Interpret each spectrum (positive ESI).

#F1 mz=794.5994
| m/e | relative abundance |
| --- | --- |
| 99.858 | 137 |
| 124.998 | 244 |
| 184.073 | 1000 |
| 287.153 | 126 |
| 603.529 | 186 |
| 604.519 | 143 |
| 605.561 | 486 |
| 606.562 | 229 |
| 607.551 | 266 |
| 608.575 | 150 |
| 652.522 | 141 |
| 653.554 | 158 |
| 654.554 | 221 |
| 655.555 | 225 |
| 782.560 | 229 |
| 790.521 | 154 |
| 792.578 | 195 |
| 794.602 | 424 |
Likely the lipid PC O-38:5 (C46H84NO7P, [M+H]+). This scan alone may not settle the call. RT 539 s.
Peak assignments: 124.998 = C2H6O4P+; 608.575 = C42H74NO+; 652.522 = C35H75NO7P+; 654.554 = C39H77NO4P+; 794.602 = C46H85NO7P+ precursor

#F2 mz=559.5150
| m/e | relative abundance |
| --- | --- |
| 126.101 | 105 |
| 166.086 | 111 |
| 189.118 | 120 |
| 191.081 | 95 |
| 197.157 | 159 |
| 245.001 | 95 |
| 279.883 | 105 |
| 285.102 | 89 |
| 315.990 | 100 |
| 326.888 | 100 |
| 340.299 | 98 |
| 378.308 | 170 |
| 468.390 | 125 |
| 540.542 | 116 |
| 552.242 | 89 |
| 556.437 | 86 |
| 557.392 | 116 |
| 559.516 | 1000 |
Ion formula probably C34H68N2NaO2+. Another ion of the same compound would help confirm this. RT 626 s.

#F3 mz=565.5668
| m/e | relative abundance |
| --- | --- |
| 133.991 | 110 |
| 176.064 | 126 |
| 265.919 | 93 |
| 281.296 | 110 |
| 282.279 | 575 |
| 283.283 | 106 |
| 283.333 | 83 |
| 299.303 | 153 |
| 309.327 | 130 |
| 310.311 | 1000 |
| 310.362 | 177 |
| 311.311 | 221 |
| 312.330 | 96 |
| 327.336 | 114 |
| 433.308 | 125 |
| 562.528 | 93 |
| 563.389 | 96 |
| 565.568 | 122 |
Ion formula probably C36H73N2O2+. RT 629 s.
Peak assignments: 281.296 = C18H37N2+; 282.279 = C18H36NO+; 283.333 = C20H43+; 299.303 = C18H39N2O+; 309.327 = C20H41N2+; 310.311 = C20H40NO+; 327.336 = C20H43N2O+; 565.568 = C36H73N2O2+ precursor
Structure candidates for C36H72N2O2 [M+H]+, most likely first: N-[2-(hexadecanoylamino)ethyl]octadecanamide, CCCCCCCCCCCCCCCCCC(=O)NCCNC(=O)CCCCCCCCCCCCCCC 20%; N-[4-(hexadecanoylamino)butyl]hexadecanamide, CCCCCCCCCCCCCCCC(=O)NCCCCNC(=O)CCCCCCCCCCCCCCC 8%; something else 72%

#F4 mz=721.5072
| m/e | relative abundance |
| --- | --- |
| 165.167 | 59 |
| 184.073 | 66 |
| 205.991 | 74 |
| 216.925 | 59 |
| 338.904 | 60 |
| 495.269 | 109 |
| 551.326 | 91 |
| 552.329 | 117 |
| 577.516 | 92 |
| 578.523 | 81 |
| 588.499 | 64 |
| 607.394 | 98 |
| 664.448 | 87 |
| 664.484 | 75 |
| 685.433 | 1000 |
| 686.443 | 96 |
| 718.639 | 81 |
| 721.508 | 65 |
Ion formula probably C38H74O10P+. This scan alone may not settle the call. Some main peaks are unassigned, so the spectrum may be mixed. RT 782 s.

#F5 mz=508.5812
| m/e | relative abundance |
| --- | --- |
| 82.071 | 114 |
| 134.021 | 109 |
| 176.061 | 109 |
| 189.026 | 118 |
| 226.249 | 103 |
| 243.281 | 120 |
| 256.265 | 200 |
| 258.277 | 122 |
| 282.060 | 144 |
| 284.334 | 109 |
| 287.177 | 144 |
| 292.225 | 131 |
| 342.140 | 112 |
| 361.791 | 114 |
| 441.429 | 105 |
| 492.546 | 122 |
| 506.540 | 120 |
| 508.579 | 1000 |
Ion formula probably C35H74N+. This scan alone may not settle the call. Some main peaks are unassigned, so the spectrum may be mixed. RT 629 s.

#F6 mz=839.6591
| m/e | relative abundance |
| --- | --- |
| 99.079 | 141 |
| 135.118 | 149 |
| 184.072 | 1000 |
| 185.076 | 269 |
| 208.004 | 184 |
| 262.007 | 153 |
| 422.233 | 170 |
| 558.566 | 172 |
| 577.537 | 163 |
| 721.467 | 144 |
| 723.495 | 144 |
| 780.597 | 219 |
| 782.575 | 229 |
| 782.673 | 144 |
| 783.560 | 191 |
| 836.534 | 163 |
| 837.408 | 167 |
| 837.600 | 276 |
Ion formula probably C46H93N2NaO7P+. Another ion of the same compound would help confirm this. RT 590 s.

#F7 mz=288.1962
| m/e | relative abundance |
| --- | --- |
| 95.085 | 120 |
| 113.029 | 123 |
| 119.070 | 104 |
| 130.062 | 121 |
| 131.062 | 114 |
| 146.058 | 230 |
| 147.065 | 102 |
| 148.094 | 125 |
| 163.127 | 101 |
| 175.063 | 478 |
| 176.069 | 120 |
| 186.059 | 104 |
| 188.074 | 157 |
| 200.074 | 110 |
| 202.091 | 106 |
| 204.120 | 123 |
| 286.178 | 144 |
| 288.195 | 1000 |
Ion formula C18H26NO2+; adduct and structure open. RT 784 s.

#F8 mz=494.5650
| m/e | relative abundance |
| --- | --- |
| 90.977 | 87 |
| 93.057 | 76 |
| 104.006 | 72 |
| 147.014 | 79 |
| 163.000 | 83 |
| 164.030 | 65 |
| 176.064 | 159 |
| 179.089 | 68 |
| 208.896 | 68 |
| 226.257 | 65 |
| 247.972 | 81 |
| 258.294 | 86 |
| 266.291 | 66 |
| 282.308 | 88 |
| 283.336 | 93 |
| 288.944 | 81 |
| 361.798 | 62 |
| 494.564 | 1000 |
Ion formula probably C34H72N+. This scan alone may not settle the call. RT 713 s.

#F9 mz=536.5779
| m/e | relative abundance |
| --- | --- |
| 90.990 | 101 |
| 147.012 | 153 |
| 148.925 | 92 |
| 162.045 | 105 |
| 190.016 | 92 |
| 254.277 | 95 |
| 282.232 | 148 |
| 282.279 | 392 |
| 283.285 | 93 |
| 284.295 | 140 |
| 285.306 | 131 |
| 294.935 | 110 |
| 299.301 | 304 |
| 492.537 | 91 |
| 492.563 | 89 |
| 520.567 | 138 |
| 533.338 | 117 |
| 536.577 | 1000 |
Ion formula probably C36H74NO+. This scan alone may not settle the call. RT 669 s.

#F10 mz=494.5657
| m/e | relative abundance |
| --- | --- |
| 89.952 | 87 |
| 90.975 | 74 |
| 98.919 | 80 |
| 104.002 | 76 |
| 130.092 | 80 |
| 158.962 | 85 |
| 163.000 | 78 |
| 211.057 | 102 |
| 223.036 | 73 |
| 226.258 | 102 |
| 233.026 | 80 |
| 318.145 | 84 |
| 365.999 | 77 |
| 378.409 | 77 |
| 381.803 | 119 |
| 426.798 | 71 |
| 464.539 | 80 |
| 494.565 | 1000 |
Ion formula probably C34H72N+. RT 741 s.

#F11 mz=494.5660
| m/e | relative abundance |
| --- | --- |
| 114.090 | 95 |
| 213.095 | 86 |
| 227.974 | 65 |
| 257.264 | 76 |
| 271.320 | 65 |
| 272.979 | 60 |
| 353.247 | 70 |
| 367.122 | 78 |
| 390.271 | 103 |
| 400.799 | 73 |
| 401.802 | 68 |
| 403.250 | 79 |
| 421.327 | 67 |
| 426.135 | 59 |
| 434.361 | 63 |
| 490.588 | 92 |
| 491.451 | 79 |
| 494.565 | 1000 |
Ion formula probably C34H72N+. This scan alone may not settle the call. RT 557 s.

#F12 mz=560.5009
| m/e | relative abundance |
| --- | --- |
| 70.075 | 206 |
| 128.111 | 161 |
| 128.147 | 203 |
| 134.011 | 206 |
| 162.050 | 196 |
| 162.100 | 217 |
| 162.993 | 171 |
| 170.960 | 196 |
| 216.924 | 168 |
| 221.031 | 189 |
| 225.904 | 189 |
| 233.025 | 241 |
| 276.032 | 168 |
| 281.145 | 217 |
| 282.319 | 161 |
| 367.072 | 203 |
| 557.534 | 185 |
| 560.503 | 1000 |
Ion formula C34H67NNaO3+; adduct and structure open. Another ion of the same compound would help confirm this. RT 754 s.

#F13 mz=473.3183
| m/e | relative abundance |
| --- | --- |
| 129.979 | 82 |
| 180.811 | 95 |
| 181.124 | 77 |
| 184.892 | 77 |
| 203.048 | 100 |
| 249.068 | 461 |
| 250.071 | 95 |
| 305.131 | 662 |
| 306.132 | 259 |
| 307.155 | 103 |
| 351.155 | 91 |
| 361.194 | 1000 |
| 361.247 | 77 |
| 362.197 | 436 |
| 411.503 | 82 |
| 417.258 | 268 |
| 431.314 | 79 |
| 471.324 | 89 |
C29H46O3P+; most likely C29H45O3P as [M+H]+. No structure assigned. RT 585 s.
Peak assignments: 305.131 = C17H22O3P+; 361.194 = C21H30O3P+
Structure candidates for C29H45O3P [M+H]+, most likely first: CC(C)(C)c1ccc(OP(C)(=O)Oc2ccc(C(C)(C)C)cc2C(C)(C)C)c(C(C)(C)C)c1 25%; bis(2,4-ditert-butylphenyl) methyl phosphite, COP(Oc1ccc(C(C)(C)C)cc1C(C)(C)C)Oc1ccc(C(C)(C)C)cc1C(C)(C)C 14%; Cc1cc(C(C)(C)C)c(OP(O)Oc2ccc(C(C)(C)C)cc2C(C)(C)C)c(C(C)(C)C)c1 11%; something else 50%

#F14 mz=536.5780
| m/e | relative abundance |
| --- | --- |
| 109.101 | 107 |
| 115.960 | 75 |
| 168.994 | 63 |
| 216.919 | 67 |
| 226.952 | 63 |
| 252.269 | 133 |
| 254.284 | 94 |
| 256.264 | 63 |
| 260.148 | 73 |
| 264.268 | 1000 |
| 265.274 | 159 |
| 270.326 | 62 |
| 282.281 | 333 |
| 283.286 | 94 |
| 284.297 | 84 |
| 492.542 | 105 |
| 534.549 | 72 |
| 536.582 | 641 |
Formula candidates: C36H74NO+ (score 0.65, explains 53%). The first would be C36H73NO as [M+H]+. If C36H74NO+: assigned ions: 282.281 C18H36NO+, 264.268 C18H34N+, 256.264 C16H34NO+, 254.284 C17H36N+, 252.269 C17H34N+, 109.101 C8H13+. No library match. RT 767 s.

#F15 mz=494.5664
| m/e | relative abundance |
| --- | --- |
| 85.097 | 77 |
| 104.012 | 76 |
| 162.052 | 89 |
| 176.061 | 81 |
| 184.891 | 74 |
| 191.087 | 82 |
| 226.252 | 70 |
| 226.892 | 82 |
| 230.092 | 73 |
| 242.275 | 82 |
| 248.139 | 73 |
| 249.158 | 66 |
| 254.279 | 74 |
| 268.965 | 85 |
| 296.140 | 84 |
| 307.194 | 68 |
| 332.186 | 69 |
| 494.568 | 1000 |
Ion formula probably C34H72N+. This scan alone may not settle the call. RT 681 s.

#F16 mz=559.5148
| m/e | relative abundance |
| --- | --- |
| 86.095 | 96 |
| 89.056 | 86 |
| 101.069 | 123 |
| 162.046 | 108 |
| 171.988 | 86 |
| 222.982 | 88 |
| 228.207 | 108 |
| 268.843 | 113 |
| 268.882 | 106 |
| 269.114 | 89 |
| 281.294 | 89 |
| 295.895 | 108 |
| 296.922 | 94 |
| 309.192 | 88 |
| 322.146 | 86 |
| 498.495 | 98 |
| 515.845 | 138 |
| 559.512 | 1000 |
Ion formula probably C34H68N2NaO2+. Another ion of the same compound would help confirm this. RT 664 s.

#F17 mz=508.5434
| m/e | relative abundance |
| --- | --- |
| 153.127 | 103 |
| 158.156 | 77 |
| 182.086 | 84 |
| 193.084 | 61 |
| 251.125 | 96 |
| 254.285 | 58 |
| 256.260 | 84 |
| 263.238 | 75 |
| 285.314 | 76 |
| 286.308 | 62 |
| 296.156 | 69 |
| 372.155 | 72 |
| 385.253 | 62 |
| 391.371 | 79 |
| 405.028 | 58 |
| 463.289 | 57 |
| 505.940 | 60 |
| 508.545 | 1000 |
Ion formula probably C34H70NO+. This scan alone may not settle the call. RT 562 s.

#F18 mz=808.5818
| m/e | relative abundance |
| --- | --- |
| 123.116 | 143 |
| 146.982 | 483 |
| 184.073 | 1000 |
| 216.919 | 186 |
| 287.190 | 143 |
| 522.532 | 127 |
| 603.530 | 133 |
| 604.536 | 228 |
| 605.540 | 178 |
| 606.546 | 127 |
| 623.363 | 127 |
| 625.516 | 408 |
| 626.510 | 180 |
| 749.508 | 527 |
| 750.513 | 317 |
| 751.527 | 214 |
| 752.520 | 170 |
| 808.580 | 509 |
Ion formula probably C44H84NNaO8P+. RT 657 s.
Peak assignments: 123.116 = C9H15+; 623.363 = C32H57NaO8P+; 749.508 = C41H75NaO8P+; 751.527 = C41H77NaO8P+; 752.520 = C40H76NNaO8P+; 808.580 = C44H84NNaO8P+ precursor

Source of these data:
Species named by the depositors: Homo sapiens
MS platform: maXis
Preparation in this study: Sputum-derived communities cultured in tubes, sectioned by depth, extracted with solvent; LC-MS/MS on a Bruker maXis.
Material: sputum culture section
Study: 3D WinCF Tubes
MassIVE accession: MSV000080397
